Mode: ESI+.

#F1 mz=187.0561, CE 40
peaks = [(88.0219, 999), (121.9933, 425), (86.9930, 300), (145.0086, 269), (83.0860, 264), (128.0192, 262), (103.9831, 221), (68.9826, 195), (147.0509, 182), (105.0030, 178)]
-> No confident formula. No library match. The spectrum may be mixed. It comes off at 5.8 min.

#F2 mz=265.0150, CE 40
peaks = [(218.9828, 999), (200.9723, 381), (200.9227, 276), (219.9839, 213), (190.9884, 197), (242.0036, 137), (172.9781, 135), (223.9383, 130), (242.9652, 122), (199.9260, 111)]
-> Likely inorganic or metal-containing ion. It comes off at 5.8 min.

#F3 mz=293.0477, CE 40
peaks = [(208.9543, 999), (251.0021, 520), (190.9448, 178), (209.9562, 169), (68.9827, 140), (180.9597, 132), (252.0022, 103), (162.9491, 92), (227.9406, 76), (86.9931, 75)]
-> Likely inorganic or metal-containing ion. It comes off at 5.8 min.

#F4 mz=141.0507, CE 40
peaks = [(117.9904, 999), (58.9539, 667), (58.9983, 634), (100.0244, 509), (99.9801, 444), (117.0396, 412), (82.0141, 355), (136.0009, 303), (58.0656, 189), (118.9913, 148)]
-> Likely magnesium adduct ion: MgC4H9N2O2+. The spectrum may be mixed. It comes off at 5.8 min.

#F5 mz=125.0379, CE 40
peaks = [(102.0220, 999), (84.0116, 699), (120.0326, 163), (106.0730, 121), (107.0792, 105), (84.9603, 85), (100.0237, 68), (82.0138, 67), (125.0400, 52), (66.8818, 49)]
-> Likely calcium adduct ion: CaC4H9N2+. It comes off at 5.8 min.

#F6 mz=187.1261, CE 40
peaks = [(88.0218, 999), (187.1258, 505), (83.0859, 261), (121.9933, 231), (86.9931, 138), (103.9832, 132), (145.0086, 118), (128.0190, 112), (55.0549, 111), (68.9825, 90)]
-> Best ion formula, uncertain: C9H19N2S+. This spectrum alone may not be enough to confirm it. It comes off at 5.8 min.
Fragment ions: 55.0549 = C4H7+ | 83.0859 = C6H11+ | 88.0218 = C3H6NS+ loss of C6H13N | 187.1258 = C9H19N2S+ (precursor)

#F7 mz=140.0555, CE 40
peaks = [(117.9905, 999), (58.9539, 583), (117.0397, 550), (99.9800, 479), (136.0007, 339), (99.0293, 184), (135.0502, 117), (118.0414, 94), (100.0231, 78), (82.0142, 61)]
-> Likely magnesium adduct ion: MgC5H10NO2+. It comes off at 5.8 min.

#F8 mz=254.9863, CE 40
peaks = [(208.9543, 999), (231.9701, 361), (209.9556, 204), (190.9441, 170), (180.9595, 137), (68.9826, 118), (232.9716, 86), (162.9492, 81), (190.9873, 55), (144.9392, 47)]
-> Likely inorganic or metal-containing ion. It comes off at 5.8 min.

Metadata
Source: Homo sapiens
Mass spectrometer: Thermo Orbitrap Exploris 120
Method: positive ion mode, C18
Material: whole blood
Sample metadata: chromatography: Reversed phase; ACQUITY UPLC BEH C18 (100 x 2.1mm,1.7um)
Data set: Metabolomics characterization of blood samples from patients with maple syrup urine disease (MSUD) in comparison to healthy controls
